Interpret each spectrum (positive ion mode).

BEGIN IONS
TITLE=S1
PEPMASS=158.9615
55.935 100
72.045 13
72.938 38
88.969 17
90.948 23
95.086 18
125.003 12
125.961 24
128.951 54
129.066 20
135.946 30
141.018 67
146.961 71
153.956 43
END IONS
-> Probably not a sample metabolite as such: iron adduct ion, FeC3H5NO3+. Observed at 123 s.

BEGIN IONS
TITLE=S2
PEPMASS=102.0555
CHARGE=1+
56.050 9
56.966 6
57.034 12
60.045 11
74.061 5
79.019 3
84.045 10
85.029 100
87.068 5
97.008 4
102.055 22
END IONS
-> Likely formula C4H7NO2 ([M+H]+, ion C4H8NO2+). Observed at 124 s.
Assigned peaks: m/z 102.055 C4H8NO2+ (precursor); m/z 85.029 C4H5O2+ (loss of NH3); m/z 84.045 C4H6NO+ (loss of H2O); m/z 74.061 C3H8NO+ (loss of CO); m/z 60.045 C2H6NO+ (loss of C2H2O); m/z 57.034 C3H5O+ (loss of CH3NO); m/z 56.050 C3H6N+ (loss of CH2O2)
Structure candidates for C4H7NO2 [M+H]+, most likely first: Acetoacetamide, CC(=O)CC(N)=O, p=27%; not listed, p=73%

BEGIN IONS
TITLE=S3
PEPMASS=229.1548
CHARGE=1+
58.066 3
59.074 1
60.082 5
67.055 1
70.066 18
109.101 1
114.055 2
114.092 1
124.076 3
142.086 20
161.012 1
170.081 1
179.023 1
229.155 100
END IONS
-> [M]+ of C11H21N2O3; best candidate, uncertain: Tmap, CC(C(=O)N1CCCC1C(=O)[O-])[N+](C)(C)C. Class: Carboxylic acids and derivatives. Observed at 124 s.
Assigned peaks: m/z 229.155 C11H21N2O3+ (precursor); m/z 170.081 C8H12NO3+ (loss of C3H9N); m/z 142.086 C7H12NO2+ (loss of C4H9NO); m/z 124.076 C7H10NO+; m/z 114.092 C6H12NO+; m/z 114.055 C5H8NO2+; m/z 70.066 C4H8N+; m/z 60.082 C3H10N+; m/z 58.066 C3H8N+
Structure candidates for C11H20N2O3 [M]+, most likely first: Tmap, CC(C(=O)N1CCCC1C(=O)[O-])[N+](C)(C)C, p=70%; not listed, p=30%

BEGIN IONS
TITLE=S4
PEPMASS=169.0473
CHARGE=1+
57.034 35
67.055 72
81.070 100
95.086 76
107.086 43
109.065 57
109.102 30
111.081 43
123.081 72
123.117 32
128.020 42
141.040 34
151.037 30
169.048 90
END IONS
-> Mass differences fit H2O to 151.037. Low-mass fragments fit 67.055 C5H7+. Observed at 124 s.

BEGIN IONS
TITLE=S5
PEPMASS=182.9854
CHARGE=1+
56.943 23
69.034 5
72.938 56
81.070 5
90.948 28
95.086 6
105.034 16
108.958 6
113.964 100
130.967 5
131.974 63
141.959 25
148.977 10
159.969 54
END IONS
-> Likely inorganic or metal-containing ion. A better scan would help confirm this. Observed at 124 s.

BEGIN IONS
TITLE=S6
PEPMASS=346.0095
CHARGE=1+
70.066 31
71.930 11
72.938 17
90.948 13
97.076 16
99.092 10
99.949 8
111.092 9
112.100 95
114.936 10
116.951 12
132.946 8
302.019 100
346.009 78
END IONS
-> Probably not a sample metabolite as such: iron adduct ion, FeC10H14N2O8+. Observed at 125 s.

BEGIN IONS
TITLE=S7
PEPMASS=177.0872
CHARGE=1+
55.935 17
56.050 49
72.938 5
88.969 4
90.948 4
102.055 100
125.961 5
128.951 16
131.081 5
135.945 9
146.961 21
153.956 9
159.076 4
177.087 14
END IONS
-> [M+H]+ of C6H12N2O4, probably Ethylenediaminediacetic acid, O=C(O)CNCCNCC(=O)O. Class: Carboxylic acids and derivatives. Observed at 125 s.
Assigned peaks: m/z 177.087 C6H13N2O4+ (precursor); m/z 159.076 C6H11N2O3+ (loss of H2O); m/z 131.081 C5H11N2O2+ (loss of CH2O2); m/z 102.055 C4H8NO2+ (loss of C2H5NO2); m/z 56.050 C3H6N+
Structure candidates for C6H12N2O4 [M+H]+, most likely first: Ethylenediaminediacetic acid, O=C(O)CNCCNCC(=O)O, p=71%; 2-amino-4-(2-aminoacetyl)oxybutanoic acid, NCC(=O)OCCC(N)C(=O)O, p=5%; not listed, p=24%

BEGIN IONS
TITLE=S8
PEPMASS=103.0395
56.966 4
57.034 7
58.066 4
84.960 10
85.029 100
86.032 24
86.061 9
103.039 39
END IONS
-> Best ion formula, uncertain: C4H7O3+. Observed at 125 s.
Assigned peaks: m/z 103.039 C4H7O3+ (precursor); m/z 85.029 C4H5O2+ (loss of H2O); m/z 57.034 C3H5O+ (loss of CH2O2)

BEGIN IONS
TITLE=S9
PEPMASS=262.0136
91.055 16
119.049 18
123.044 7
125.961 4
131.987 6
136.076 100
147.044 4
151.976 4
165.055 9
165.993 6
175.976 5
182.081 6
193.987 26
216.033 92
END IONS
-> Likely inorganic or metal-containing ion. A better scan would help confirm this. Observed at 125 s.

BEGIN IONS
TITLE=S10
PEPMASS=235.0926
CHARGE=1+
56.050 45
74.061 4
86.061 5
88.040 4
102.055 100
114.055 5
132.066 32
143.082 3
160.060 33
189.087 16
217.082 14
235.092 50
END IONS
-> [M+H]+ of C8H14N2O6, probably Ethylenediaminetriacetic acid, O=C(O)CNCCN(CC(=O)O)CC(=O)O. Class: Carboxylic acids and derivatives. Observed at 126 s.
Assigned peaks: m/z 235.092 C8H15N2O6+ (precursor); m/z 217.082 C8H13N2O5+ (loss of H2O); m/z 160.060 C6H10NO4+ (loss of C2H5NO2); m/z 132.066 C5H10NO3+; m/z 114.055 C5H8NO2+; m/z 102.055 C4H8NO2+; m/z 86.061 C4H8NO+; m/z 74.061 C3H8NO+; m/z 56.050 C3H6N+
Structure candidates for C8H14N2O6 [M+H]+, most likely first: Ethylenediaminetriacetic acid, O=C(O)CNCCN(CC(=O)O)CC(=O)O, p=71%; not listed, p=29%

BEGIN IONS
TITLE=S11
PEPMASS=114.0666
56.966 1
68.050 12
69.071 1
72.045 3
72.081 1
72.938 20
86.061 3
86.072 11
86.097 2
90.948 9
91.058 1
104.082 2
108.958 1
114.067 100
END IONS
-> Best ion formula, uncertain: C4H8N3O+. Observed at 126 s.

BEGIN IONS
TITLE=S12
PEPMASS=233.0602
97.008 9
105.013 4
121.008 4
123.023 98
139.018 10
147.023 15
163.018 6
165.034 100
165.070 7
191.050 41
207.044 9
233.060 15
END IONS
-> Tentative formulas, best first: C16H9O2+ (score 0.39, explains 73%). Mass differences fit C2H2O to 191.050. Observed at 126 s.

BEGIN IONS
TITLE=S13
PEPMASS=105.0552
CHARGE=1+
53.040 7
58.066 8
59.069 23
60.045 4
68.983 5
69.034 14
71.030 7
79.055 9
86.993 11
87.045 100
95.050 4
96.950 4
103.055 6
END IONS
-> Likely formula C4H8O3 ([M+H]+, ion C4H9O3+). Observed at 126 s.
Assigned peaks: m/z 87.045 C4H7O2+ (loss of H2O); m/z 69.034 C4H5O+ (loss of 2 H2O)
Structure candidates for C4H8O3 [M+H]+, most likely first: 4-Hydroxybutyric acid, O=C(O)CCCO, p=12%; not listed, p=88%

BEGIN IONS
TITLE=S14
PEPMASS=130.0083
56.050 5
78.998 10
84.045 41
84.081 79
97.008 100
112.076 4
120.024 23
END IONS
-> Probably not a sample metabolite as such: aluminium adduct ion, AlC3H5NO3+. Observed at 127 s.

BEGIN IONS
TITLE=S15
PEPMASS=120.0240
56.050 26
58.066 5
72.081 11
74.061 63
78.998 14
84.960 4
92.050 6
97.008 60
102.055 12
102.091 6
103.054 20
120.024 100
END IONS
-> Unknown. Observed at 127 s.

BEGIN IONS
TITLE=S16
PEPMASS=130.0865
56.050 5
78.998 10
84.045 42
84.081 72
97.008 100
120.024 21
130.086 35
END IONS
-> Ion formula C6H12NO2+; adduct and structure open. Observed at 127 s.

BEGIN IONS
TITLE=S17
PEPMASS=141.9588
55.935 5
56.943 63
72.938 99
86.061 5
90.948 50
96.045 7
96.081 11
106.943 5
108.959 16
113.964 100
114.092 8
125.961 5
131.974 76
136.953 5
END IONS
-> Likely inorganic or metal-containing ion. Observed at 127 s.

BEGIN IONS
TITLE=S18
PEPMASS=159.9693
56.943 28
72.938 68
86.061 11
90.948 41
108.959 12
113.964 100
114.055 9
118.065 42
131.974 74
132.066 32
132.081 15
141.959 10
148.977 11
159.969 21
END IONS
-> Likely inorganic or metal-containing ion. Observed at 128 s.

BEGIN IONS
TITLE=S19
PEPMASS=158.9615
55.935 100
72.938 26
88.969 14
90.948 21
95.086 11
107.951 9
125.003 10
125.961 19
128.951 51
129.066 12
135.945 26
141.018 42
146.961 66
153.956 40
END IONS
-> Probably not a sample metabolite as such: iron adduct ion, FeC3H5NO3+. Observed at 129 s.

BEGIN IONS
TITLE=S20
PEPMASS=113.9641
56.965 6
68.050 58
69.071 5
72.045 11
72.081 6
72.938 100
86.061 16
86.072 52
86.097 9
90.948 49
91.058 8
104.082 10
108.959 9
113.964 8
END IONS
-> Probably not a sample metabolite as such: iron adduct ion, FeC2H4NO+. Observed at 129 s.

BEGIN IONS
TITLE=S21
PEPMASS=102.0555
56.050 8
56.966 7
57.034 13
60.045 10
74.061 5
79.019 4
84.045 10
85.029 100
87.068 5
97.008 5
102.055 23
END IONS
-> Likely formula C4H7NO2 ([M+H]+, ion C4H8NO2+). Observed at 130 s.
Assigned peaks: m/z 102.055 C4H8NO2+ (precursor); m/z 85.029 C4H5O2+ (loss of NH3); m/z 84.045 C4H6NO+ (loss of H2O); m/z 74.061 C3H8NO+ (loss of CO); m/z 60.045 C2H6NO+ (loss of C2H2O); m/z 57.034 C3H5O+ (loss of CH3NO); m/z 56.050 C3H6N+ (loss of CH2O2)
Structure candidates for C4H7NO2 [M+H]+, most likely first: Acetoacetamide, CC(=O)CC(N)=O, p=27%; not listed, p=73%

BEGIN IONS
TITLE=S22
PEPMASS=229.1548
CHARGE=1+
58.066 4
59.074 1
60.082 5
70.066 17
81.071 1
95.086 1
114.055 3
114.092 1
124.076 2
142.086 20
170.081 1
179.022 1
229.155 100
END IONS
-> [M]+ of C11H21N2O3; best candidate, uncertain: Tmap, CC(C(=O)N1CCCC1C(=O)[O-])[N+](C)(C)C. Class: Carboxylic acids and derivatives. Observed at 130 s.
Assigned peaks: m/z 229.155 C11H21N2O3+ (precursor); m/z 170.081 C8H12NO3+ (loss of C3H9N); m/z 142.086 C7H12NO2+ (loss of C4H9NO); m/z 124.076 C7H10NO+; m/z 114.055 C5H8NO2+; m/z 70.066 C4H8N+; m/z 60.082 C3H10N+; m/z 58.066 C3H8N+
Structure candidates for C11H20N2O3 [M]+, most likely first: Tmap, CC(C(=O)N1CCCC1C(=O)[O-])[N+](C)(C)C, p=70%; not listed, p=30%

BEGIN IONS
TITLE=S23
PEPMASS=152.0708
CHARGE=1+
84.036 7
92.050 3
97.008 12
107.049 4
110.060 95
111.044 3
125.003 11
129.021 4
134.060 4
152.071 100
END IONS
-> Likely Acetaminophen, CC(=O)Nc1ccc(O)cc1 or a close isomer (C8H9NO2, [M+H]+). Observed at 130 s.
Assigned peaks: m/z 152.071 C8H10NO2+ (precursor); m/z 110.060 C6H8NO+ (loss of C2H2O); m/z 107.049 C7H7O+ (loss of CH3NO)
Structure candidates for C8H9NO2 [M+H]+, most likely first: Acetaminophen, CC(=O)Nc1ccc(O)cc1, p=41%; not listed, p=59%

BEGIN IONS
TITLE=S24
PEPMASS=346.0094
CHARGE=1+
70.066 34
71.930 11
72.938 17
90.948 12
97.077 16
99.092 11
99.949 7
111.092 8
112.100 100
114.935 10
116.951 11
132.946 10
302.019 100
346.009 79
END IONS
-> Probably not a sample metabolite as such: iron adduct ion, FeC10H14N2O8+. Observed at 131 s.

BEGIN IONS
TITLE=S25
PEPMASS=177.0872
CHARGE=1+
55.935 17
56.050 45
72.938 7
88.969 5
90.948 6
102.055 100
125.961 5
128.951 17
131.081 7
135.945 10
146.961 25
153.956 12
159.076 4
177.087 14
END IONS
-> [M+H]+ of C6H12N2O4, probably Ethylenediaminediacetic acid, O=C(O)CNCCNCC(=O)O. Class: Carboxylic acids and derivatives. Observed at 131 s.
Assigned peaks: m/z 177.087 C6H13N2O4+ (precursor); m/z 131.081 C5H11N2O2+ (loss of CH2O2); m/z 102.055 C4H8NO2+ (loss of C2H5NO2); m/z 56.050 C3H6N+
Structure candidates for C6H12N2O4 [M+H]+, most likely first: Ethylenediaminediacetic acid, O=C(O)CNCCNCC(=O)O, p=71%; 2-amino-4-(2-aminoacetyl)oxybutanoic acid, NCC(=O)OCCC(N)C(=O)O, p=5%; not listed, p=24%

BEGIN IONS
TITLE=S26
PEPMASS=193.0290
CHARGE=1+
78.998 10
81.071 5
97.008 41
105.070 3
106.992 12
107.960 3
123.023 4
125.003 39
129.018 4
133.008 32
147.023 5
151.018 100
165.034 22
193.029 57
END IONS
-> Mass differences fit CO to 165.034, C2H2O to 151.018, C2H4O2 to 133.008. Observed at 131 s.

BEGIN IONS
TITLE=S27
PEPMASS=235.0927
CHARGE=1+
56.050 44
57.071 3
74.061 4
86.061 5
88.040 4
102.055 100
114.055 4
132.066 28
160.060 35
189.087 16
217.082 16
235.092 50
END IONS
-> [M+H]+ of C8H14N2O6, probably Ethylenediaminetriacetic acid, O=C(O)CNCCN(CC(=O)O)CC(=O)O. Class: Carboxylic acids and derivatives. Observed at 132 s.
Assigned peaks: m/z 235.092 C8H15N2O6+ (precursor); m/z 217.082 C8H13N2O5+ (loss of H2O); m/z 189.087 C7H13N2O4+ (loss of CH2O2); m/z 160.060 C6H10NO4+ (loss of C2H5NO2); m/z 132.066 C5H10NO3+; m/z 114.055 C5H8NO2+; m/z 102.055 C4H8NO2+; m/z 88.040 C3H6NO2+; m/z 86.061 C4H8NO+; m/z 56.050 C3H6N+
Structure candidates for C8H14N2O6 [M+H]+, most likely first: Ethylenediaminetriacetic acid, O=C(O)CNCCN(CC(=O)O)CC(=O)O, p=71%; not listed, p=29%

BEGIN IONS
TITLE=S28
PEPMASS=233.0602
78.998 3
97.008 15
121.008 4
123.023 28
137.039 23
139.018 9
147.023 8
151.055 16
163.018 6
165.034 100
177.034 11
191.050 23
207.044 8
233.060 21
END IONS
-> Tentative formulas, best first: C16H9O2+ (score 0.46, explains 77%). Mass differences fit C2H2O to 191.050. Observed at 132 s.

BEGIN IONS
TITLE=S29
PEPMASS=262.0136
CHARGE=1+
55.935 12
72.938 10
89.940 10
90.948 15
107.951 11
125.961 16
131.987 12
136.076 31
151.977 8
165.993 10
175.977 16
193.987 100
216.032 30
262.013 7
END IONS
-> Likely inorganic or metal-containing ion. Observed at 133 s.

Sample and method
Source: Homo sapiens
Study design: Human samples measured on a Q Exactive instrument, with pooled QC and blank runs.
Method: Q Exactive
Study: data grenoble-08-06-2020-blabla
Tags: chu
Accession: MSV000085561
